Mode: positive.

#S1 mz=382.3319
{Mz 72.081; relInt 100; assignment C4H10N+ / Mz 81.070; relInt 5; assignment C6H9+ / Mz 83.086; relInt 2 / Mz 93.070; relInt 2 / Mz 95.085; relInt 4 / Mz 97.101; relInt 2 / Mz 107.085; relInt 2 / Mz 118.086; relInt 64; assignment C5H12NO2+ / Mz 121.101; relInt 3 / Mz 137.011; relInt 2 / Mz 336.329; relInt 4 / Mz 363.969; relInt 2}
Assignment: Likely the lipid FA 18:1 amide of valine (C23H43NO3, [M+H]+). Estimated probability 0.86. RT 11.2 min.

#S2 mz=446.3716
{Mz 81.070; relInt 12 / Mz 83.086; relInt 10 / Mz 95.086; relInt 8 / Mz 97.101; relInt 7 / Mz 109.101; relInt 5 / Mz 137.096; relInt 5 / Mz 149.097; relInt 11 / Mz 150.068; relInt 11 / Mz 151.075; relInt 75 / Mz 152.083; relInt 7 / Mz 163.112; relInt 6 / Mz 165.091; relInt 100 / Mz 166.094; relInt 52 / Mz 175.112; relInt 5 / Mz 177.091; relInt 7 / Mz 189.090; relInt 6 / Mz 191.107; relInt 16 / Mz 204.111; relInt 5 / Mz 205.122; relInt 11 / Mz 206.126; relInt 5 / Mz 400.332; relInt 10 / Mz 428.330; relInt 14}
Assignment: Ion formula probably C29H49O3+. The selected precursor is its M+1 isotope peak. Estimated probability 0.87. RT 11.8 min.

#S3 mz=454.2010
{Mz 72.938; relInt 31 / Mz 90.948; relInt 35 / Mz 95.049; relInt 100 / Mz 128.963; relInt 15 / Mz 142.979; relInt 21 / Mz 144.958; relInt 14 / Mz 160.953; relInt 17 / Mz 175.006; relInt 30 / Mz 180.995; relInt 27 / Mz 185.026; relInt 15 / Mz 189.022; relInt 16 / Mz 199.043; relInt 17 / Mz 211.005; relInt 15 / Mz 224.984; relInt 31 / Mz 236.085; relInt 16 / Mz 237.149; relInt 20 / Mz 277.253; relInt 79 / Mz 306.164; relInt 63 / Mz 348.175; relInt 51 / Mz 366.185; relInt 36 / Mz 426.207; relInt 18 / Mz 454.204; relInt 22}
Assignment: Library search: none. No formula scored well. Mass differences fit CO to 426.207. Small ions: 95.049 C6H7O+. RT 11.1 min.

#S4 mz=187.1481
{Mz 81.070; relInt 6; assignment C6H9+ / Mz 90.948; relInt 10 / Mz 91.054; relInt 13; assignment C7H7+ / Mz 105.070; relInt 12; assignment C8H9+ / Mz 116.952; relInt 9 / Mz 117.070; relInt 11; assignment C9H9+ / Mz 117.960; relInt 7 / Mz 118.967; relInt 19 / Mz 119.086; relInt 13; assignment C9H11+ / Mz 119.975; relInt 16 / Mz 121.966; relInt 6 / Mz 122.964; relInt 15 / Mz 123.945; relInt 9 / Mz 128.951; relInt 6 / Mz 131.086; relInt 58; assignment C10H11+ / Mz 134.962; relInt 8 / Mz 145.101; relInt 63; assignment C11H13+ / Mz 146.961; relInt 5 / Mz 159.117; relInt 10; assignment C12H15+ / Mz 163.940; relInt 7 / Mz 181.950; relInt 5 / Mz 187.148; relInt 100; assignment precursor}
Assignment: Ion formula probably C14H19+. Estimated probability 0.78. RT 11.0 min.

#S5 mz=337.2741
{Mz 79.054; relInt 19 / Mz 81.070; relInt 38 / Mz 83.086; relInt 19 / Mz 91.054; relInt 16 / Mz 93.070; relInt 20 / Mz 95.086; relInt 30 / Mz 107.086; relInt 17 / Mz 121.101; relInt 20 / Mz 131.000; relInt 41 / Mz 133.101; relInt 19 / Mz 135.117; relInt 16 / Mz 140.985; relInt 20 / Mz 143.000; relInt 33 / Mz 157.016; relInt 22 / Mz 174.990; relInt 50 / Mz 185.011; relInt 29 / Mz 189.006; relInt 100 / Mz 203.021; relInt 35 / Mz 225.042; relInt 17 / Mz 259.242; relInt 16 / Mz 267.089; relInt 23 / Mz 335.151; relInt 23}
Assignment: Ion formula C21H37O3+; adduct and structure open. Much of the strong signal is not assigned to this ion. RT 10.9 min.

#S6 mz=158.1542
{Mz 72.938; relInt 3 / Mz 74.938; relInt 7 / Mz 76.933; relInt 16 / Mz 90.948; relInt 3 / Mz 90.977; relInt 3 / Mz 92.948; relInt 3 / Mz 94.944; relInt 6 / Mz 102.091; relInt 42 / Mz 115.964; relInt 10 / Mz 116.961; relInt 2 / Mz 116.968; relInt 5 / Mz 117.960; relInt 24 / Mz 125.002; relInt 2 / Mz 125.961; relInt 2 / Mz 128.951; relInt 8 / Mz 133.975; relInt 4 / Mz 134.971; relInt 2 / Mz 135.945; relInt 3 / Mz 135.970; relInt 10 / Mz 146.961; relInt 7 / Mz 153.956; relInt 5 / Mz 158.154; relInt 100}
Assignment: Likely formula C9H19NO ([M+H]+, ion C9H20NO+). RT 11.6 min.

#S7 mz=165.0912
{Mz 81.070; relInt 5; assignment C6H9+ / Mz 82.928; relInt 6 / Mz 83.061; relInt 11 / Mz 91.054; relInt 3; assignment C7H7+ / Mz 95.086; relInt 4; assignment C7H11+ / Mz 101.026; relInt 3 / Mz 107.060; relInt 3 / Mz 109.101; relInt 17; assignment C8H13+ / Mz 115.964; relInt 5 / Mz 116.971; relInt 2 / Mz 119.037; relInt 2 / Mz 119.086; relInt 11; assignment C9H11+ / Mz 122.072; relInt 7; assignment C8H10O+• / Mz 123.955; relInt 10 / Mz 124.087; relInt 5 / Mz 137.096; relInt 36; assignment C9H13O+ / Mz 141.966; relInt 3 / Mz 148.087; relInt 4 / Mz 149.881; relInt 2 / Mz 165.091; relInt 100; assignment precursor}
Assignment: Likely formula C10H12O2 ([M+H]+, ion C10H13O2+). Estimated probability 0.82. RT 12.2 min.
Chance of each structure for C10H12O2 [M+H]+: Duroquinone, CC1=C(C)C(=O)C(C)=C(C)C1=O, p=18%; not listed, p=82%

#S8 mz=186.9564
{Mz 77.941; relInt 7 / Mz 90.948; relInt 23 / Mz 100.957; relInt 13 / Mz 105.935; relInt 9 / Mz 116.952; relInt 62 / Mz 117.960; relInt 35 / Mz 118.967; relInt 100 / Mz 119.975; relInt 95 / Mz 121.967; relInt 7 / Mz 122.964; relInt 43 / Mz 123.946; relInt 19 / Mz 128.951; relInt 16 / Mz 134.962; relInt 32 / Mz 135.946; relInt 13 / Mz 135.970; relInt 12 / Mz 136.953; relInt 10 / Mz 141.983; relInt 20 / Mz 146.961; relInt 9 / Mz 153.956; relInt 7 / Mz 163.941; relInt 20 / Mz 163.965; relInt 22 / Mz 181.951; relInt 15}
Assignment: Reads as inorganic or metal-containing ion. Estimated probability 0.80. RT 11.6 min.

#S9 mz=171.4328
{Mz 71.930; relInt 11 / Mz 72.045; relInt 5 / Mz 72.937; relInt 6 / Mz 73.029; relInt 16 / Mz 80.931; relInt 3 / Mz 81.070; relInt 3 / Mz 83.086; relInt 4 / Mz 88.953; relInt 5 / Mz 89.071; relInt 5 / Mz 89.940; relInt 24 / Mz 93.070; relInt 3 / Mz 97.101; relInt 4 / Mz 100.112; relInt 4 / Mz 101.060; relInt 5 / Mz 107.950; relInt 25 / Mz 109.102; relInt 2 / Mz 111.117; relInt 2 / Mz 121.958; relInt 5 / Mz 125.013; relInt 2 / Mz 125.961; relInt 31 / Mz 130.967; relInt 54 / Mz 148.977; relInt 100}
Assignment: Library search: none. No formula scored well. RT 11.0 min.

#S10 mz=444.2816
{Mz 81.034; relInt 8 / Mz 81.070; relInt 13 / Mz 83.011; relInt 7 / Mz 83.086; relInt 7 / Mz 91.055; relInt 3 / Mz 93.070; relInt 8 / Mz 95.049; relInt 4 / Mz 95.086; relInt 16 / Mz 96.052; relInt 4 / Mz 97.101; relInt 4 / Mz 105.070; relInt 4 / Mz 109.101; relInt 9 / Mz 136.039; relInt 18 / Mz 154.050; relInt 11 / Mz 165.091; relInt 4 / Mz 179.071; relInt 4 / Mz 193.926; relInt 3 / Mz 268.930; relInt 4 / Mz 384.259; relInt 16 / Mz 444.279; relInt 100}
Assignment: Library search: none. No formula scored well. Mass differences fit C2H4O2 to 384.259. Small ions: 154.050 C7H8NO3+, 109.101 C8H13+, 105.070 C8H9+, 97.101 C7H13+, 95.086 C7H11+, 95.049 C6H7O+, 93.070 C7H9+, 91.055 C7H7+, 83.086 C6H11+, 81.070 C6H9+, 81.034 C5H5O+. Often a marker: 91.055 (benzyl or tropylium); isomers are possible. RT 11.8 min.

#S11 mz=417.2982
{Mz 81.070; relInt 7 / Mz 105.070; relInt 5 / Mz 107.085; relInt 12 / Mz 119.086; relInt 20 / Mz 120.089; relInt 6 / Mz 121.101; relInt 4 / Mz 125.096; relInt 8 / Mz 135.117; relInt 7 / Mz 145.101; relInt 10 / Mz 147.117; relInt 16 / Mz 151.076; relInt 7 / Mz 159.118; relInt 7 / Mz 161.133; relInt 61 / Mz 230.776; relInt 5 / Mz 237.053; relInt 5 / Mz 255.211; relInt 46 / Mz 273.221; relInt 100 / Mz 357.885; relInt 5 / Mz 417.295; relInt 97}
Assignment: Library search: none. Candidate ion formulas, none certain: C24H42NaO4+ (72% of fragment height). Small ions: 161.133 C12H17+, 151.076 C9H11O2+, 147.117 C11H15+, 145.101 C11H13+, 135.117 C10H15+, 125.096 C8H13O+, 119.086 C9H11+, 107.085 C8H11+, 105.070 C8H9+, 81.070 C6H9+. RT 12.4 min.

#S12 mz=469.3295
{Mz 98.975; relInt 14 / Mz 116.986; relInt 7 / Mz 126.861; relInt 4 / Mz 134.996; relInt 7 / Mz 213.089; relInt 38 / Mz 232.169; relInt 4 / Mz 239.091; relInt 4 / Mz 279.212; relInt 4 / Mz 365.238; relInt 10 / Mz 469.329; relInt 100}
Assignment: Likely formula C28H46O4 ([M+Na]+, ion C28H46NaO4+). RT 11.6 min.

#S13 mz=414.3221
{Mz 79.054; relInt 11; assignment C6H7+ / Mz 81.070; relInt 34; assignment C6H9+ / Mz 83.086; relInt 6; assignment C6H11+ / Mz 91.054; relInt 9; assignment C7H7+ / Mz 93.070; relInt 22; assignment C7H9+ / Mz 95.086; relInt 36; assignment C7H11+ / Mz 97.101; relInt 8; assignment C7H13+ / Mz 105.070; relInt 7; assignment C8H9+ / Mz 107.085; relInt 13; assignment C8H11+ / Mz 109.101; relInt 16; assignment C8H13+ / Mz 119.086; relInt 20; assignment C9H11+ / Mz 121.101; relInt 21 / Mz 135.117; relInt 11; assignment C10H15+ / Mz 149.096; relInt 74; assignment C10H13O+ / Mz 150.100; relInt 15 / Mz 174.104; relInt 10 / Mz 175.112; relInt 23; assignment C12H15O+ / Mz 189.127; relInt 100; assignment C13H17O+ / Mz 190.131; relInt 32 / Mz 203.143; relInt 8; assignment C14H19O+ / Mz 259.241; relInt 9 / Mz 277.253; relInt 18; assignment C19H33O+}
Assignment: Likely formula C23H40O5 ([M+NH4]+, ion C23H44NO5+). Estimated probability 0.87. RT 10.8 min.

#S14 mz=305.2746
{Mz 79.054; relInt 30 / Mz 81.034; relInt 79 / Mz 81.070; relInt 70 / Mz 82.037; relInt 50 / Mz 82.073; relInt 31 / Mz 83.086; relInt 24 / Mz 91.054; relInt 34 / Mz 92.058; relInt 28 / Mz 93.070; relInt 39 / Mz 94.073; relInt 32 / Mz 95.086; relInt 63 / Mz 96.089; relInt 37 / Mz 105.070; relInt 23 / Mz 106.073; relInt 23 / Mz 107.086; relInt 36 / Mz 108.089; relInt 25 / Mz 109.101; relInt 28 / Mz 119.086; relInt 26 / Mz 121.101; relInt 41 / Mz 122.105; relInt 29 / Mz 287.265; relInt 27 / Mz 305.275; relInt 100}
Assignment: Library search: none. No formula scored well. Mass differences fit H2O to 287.265. Small ions: 105.070 C8H9+, 95.086 C7H11+, 93.070 C7H9+, 91.054 C7H7+, 83.086 C6H11+, 81.070 C6H9+, 81.034 C5H5O+, 79.054 C6H7+. Often a marker: 91.054 (benzyl or tropylium); isomers are possible. RT 11.0 min.

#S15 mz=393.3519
{Mz 81.070; relInt 24; assignment C6H9+ / Mz 95.086; relInt 50; assignment C7H11+ / Mz 105.070; relInt 11; assignment C8H9+ / Mz 107.086; relInt 25; assignment C8H11+ / Mz 109.101; relInt 34; assignment C8H13+ / Mz 119.086; relInt 17; assignment C9H11+ / Mz 121.101; relInt 22 / Mz 123.117; relInt 16; assignment C9H15+ / Mz 133.101; relInt 19; assignment C10H13+ / Mz 135.117; relInt 16; assignment C10H15+ / Mz 147.117; relInt 11; assignment C11H15+ / Mz 149.132; relInt 11; assignment C11H17+ / Mz 159.117; relInt 15; assignment C12H15+ / Mz 163.148; relInt 32; assignment C12H19+ / Mz 173.132; relInt 11; assignment C13H17+ / Mz 177.164; relInt 24; assignment C13H21+ / Mz 189.164; relInt 13; assignment C14H21+ / Mz 201.164; relInt 14; assignment C15H21+ / Mz 203.179; relInt 14; assignment C15H23+ / Mz 229.196; relInt 16; assignment C17H25+ / Mz 243.211; relInt 13; assignment C18H27+ / Mz 393.352; relInt 100; assignment precursor}
Assignment: Ion formula probably C29H45+. Estimated probability 0.86. RT 11.1 min.

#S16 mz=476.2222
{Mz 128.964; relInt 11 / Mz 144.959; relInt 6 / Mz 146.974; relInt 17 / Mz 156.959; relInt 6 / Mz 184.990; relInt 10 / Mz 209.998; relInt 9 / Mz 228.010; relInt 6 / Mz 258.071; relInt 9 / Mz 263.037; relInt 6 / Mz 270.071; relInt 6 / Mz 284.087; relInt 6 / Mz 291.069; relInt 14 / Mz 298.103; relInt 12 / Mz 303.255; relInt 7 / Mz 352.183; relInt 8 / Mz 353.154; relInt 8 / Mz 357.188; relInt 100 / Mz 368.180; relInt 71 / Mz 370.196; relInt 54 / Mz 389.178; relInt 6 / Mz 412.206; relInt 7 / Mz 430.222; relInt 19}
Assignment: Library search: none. Candidate ion formulas, none certain: C24H34N3O5S+ (87% of fragment height). RT 10.9 min.

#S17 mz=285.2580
{Mz 81.070; relInt 13; assignment C6H9+ / Mz 91.054; relInt 9; assignment C7H7+ / Mz 93.070; relInt 10; assignment C7H9+ / Mz 95.086; relInt 13; assignment C7H11+ / Mz 105.070; relInt 10; assignment C8H9+ / Mz 115.964; relInt 15 / Mz 116.972; relInt 29 / Mz 117.070; relInt 16; assignment C9H9+ / Mz 119.086; relInt 8; assignment C9H11+ / Mz 131.085; relInt 29; assignment C10H11+ / Mz 133.101; relInt 11; assignment C10H13+ / Mz 145.101; relInt 43; assignment C11H13+ / Mz 159.117; relInt 34; assignment C12H15+ / Mz 173.133; relInt 18; assignment C13H17+ / Mz 210.884; relInt 21 / Mz 228.895; relInt 13 / Mz 233.900; relInt 51 / Mz 238.878; relInt 21 / Mz 251.911; relInt 9 / Mz 256.890; relInt 8 / Mz 261.895; relInt 41 / Mz 285.258; relInt 100; assignment precursor}
Assignment: Ion formula C21H33+; adduct and structure open. Estimated probability 0.90. RT 12.3 min.

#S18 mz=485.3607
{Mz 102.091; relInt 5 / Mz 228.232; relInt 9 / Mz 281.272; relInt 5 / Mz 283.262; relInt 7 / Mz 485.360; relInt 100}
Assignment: Ion formula C29H50NaO4+; adduct and structure open. This ion alone may not settle the call. RT 12.0 min.

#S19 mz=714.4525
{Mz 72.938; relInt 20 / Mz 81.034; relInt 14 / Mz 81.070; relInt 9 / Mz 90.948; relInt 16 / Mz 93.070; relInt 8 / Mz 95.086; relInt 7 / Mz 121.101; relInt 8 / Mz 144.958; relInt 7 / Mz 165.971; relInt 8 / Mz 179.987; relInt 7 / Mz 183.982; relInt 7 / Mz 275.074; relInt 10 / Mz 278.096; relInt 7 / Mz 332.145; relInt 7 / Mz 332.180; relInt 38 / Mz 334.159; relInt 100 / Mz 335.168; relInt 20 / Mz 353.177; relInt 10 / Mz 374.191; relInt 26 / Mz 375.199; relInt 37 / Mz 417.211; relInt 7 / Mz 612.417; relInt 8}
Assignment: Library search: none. No formula scored well. Small ions: 95.086 C7H11+, 93.070 C7H9+, 81.070 C6H9+, 81.034 C5H5O+. RT 10.8 min.

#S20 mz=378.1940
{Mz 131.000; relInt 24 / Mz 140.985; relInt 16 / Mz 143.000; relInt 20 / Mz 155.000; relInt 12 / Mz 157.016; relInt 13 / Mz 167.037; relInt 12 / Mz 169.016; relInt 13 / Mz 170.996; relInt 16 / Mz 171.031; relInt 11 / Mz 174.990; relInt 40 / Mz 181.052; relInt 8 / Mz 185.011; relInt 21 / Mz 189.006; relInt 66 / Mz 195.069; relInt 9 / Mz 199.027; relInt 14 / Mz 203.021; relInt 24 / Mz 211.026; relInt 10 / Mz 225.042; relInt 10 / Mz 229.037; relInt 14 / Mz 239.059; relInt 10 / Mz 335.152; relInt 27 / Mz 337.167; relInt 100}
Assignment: Reads as metal adduct ion. Estimated probability 0.69. RT 10.8 min.

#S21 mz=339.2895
{Mz 71.086; relInt 9; assignment C5H11+ / Mz 79.054; relInt 19; assignment C6H7+ / Mz 81.070; relInt 89; assignment C6H9+ / Mz 83.086; relInt 34; assignment C6H11+ / Mz 93.070; relInt 29; assignment C7H9+ / Mz 95.086; relInt 100; assignment C7H11+ / Mz 97.101; relInt 24; assignment C7H13+ / Mz 97.872; relInt 4 / Mz 107.086; relInt 19; assignment C8H11+ / Mz 109.101; relInt 48; assignment C8H13+ / Mz 111.117; relInt 8; assignment C8H15+ / Mz 116.088; relInt 5 / Mz 121.101; relInt 41 / Mz 123.117; relInt 15; assignment C9H15+ / Mz 135.117; relInt 28; assignment C10H15+ / Mz 149.133; relInt 16; assignment C11H17+ / Mz 163.148; relInt 5; assignment C12H19+ / Mz 172.087; relInt 5 / Mz 203.074; relInt 5 / Mz 292.881; relInt 5}
Assignment: Likely formula C21H40O4 ([M+H-H2O]+, ion C21H39O3+). Class: Glycerolipids. Estimated probability 0.87. RT 11.5 min.

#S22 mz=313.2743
{Mz 71.050; relInt 12; assignment C4H7O+ / Mz 71.086; relInt 5; assignment C5H11+ / Mz 79.055; relInt 3 / Mz 81.070; relInt 18; assignment C6H9+ / Mz 83.086; relInt 12; assignment C6H11+ / Mz 85.029; relInt 10; assignment C4H5O2+ / Mz 85.102; relInt 4 / Mz 87.044; relInt 11; assignment C4H7O2+ / Mz 91.054; relInt 5; assignment C7H7+ / Mz 95.049; relInt 32; assignment C6H7O+ / Mz 95.086; relInt 16; assignment C7H11+ / Mz 97.101; relInt 13; assignment C7H13+ / Mz 107.086; relInt 4 / Mz 109.101; relInt 7; assignment C8H13+ / Mz 113.060; relInt 100; assignment C6H9O2+ / Mz 121.102; relInt 7 / Mz 138.134; relInt 3 / Mz 237.222; relInt 6; assignment C16H29O+ / Mz 295.265; relInt 33 / Mz 313.274; relInt 17; assignment precursor}
Assignment: Likely formula C19H36O3 ([M+H]+, ion C19H37O3+). Estimated probability 0.89. RT 11.1 min.
Chance of each structure for C19H36O3 [M+H]+: CCCCCCCCCCCCCC=CC(=O)CC(O)CO (in silico), p=16%; not listed, p=84%

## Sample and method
Organisms in the study include: Homo sapiens, Solanum lycopersicum
Mass spectrometer: Q Exactive
Preparation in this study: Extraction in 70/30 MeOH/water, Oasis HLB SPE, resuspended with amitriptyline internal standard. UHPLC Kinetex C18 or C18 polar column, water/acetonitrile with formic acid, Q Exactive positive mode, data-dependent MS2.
Group: mixture percent fecal 1_fecal 2_tomato_serum: 50_0_50_0
Material: mixture of extracts
Extract: 70/30 methanol/water, SPE
Method: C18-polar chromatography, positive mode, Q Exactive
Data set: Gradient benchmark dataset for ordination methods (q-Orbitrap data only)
